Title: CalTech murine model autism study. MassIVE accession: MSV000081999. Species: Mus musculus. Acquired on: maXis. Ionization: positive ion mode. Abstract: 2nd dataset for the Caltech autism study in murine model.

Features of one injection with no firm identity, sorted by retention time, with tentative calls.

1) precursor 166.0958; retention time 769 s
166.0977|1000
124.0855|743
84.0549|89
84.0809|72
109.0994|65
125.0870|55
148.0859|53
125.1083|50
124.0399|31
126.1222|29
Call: Neutral losses: C2H2O to 124.0855.

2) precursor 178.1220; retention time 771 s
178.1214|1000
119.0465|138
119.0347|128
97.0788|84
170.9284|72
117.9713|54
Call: Best ion formula, uncertain: C11H16NO+.

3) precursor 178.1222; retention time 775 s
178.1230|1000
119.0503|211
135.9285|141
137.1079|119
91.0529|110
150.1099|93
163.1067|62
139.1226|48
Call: The ion is C11H16NO+. This scan alone may not settle the call.

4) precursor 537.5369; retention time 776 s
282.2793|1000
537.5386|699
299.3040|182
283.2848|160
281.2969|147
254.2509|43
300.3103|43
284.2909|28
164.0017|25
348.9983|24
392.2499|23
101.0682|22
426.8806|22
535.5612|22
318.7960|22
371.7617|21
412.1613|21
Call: [M+H]+ of C34H68N2O2; a weak lead is N-[2-(hexadecanoylamino)ethyl]hexadecanamide, CCCCCCCCCCCCCCCC(=O)NCCNC(=O)CCCCCCCCCCCCCCC or something close to it. Likely class: Fatty Acyls. This scan alone may not settle the call. (p = 0.64).
Structure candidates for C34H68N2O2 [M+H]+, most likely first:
N-[2-(hexadecanoylamino)ethyl]hexadecanamide, CCCCCCCCCCCCCCCC(=O)NCCNC(=O)CCCCCCCCCCCCCCC, p=0.64
not listed, p=0.36
Peak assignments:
282.2793: C18H36NO+
299.3040: C18H39N2O+
537.5386: precursor

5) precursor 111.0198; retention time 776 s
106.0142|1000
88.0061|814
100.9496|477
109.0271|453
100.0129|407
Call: Best ion formula, uncertain: C2H8O3P+. This scan alone may not settle the call.

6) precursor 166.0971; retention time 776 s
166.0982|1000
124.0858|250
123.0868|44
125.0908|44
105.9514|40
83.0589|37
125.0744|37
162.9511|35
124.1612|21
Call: Best ion formula, uncertain: C8H12N3O+. This scan alone may not settle the call. (p = 0.71).
Peak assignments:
124.0858: C6H10N3+ (loss of C2H2O)
166.0982: precursor

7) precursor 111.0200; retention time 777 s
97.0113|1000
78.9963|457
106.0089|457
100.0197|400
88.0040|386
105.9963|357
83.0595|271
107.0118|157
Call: Best ion formula, uncertain: C2H8O3P+. This scan alone may not settle the call.

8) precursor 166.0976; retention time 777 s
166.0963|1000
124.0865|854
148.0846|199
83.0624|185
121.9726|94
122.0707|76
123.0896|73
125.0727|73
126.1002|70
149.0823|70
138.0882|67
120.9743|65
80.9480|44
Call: Best ion formula, uncertain: C8H12N3O+. This scan alone may not settle the call. (p = 0.62).
Structure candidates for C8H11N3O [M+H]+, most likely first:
CC(=O)Nc1cnc(C)nc1C (in silico), p=0.04
N-(2,5-dimethylpyrimidin-4-yl)acetamide, CC(=O)Nc1nc(C)ncc1C (in silico), p=0.04
N-(4,6-dimethylpyrimidin-2-yl)acetamide, CC(=O)Nc1nc(C)cc(C)n1, p=0.03
1-(4,6-dimethyl-1,3,5-triazin-2-yl)propan-2-one, CC(=O)Cc1nc(C)nc(C)n1, p=0.03
not listed, p=0.86
Peak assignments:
122.0707: C6H8N3+ (loss of C2H4O)
124.0865: C6H10N3+ (loss of C2H2O)
166.0963: precursor

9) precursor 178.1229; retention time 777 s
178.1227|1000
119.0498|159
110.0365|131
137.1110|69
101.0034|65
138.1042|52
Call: Best ion formula, uncertain: C11H16NO+.

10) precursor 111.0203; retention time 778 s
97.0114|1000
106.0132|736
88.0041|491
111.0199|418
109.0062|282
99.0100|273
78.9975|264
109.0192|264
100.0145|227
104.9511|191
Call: Best ion formula, uncertain: C2H8O3P+. This scan alone may not settle the call.

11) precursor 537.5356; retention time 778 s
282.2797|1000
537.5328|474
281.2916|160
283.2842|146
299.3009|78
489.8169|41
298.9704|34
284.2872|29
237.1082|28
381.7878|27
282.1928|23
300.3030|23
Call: [M+H]+ of C34H68N2O2; a weak lead is N-[2-(hexadecanoylamino)ethyl]hexadecanamide, CCCCCCCCCCCCCCCC(=O)NCCNC(=O)CCCCCCCCCCCCCCC or something close to it. Likely class: Fatty Acyls. This scan alone may not settle the call. (p = 0.67).
Structure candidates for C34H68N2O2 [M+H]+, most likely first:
N-[2-(hexadecanoylamino)ethyl]hexadecanamide, CCCCCCCCCCCCCCCC(=O)NCCNC(=O)CCCCCCCCCCCCCCC, p=0.67
not listed, p=0.33
Peak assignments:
282.2797: C18H36NO+
537.5328: precursor

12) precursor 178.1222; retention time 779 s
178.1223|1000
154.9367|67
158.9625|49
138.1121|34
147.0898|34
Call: The ion is C11H16NO+. This scan alone may not settle the call.

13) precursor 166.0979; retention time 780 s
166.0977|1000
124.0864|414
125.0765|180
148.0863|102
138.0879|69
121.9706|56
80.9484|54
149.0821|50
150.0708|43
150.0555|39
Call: Likely formula C8H11N3O ([M+H]+, ion C8H12N3O+). This scan alone may not settle the call. (p = 0.80).
Structure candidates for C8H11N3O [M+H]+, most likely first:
N-(4,6-dimethylpyrimidin-2-yl)acetamide, CC(=O)Nc1nc(C)cc(C)n1, p=0.28
N-(2,4-diaminophenyl)acetamide, CC(=O)Nc1ccc(N)cc1N, p=0.04
not listed, p=0.68
Peak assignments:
124.0864: C6H10N3+ (loss of C2H2O)
148.0863: C8H10N3+ (loss of H2O)
166.0977: precursor

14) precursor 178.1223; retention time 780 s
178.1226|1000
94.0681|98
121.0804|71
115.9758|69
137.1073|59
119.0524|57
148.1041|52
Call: The ion is C11H16NO+. This scan alone may not settle the call.

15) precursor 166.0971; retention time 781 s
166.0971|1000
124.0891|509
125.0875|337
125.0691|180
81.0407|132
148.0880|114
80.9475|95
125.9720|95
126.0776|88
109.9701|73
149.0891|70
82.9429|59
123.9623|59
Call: Best ion formula, uncertain: C8H12N3O+. This scan alone may not settle the call.
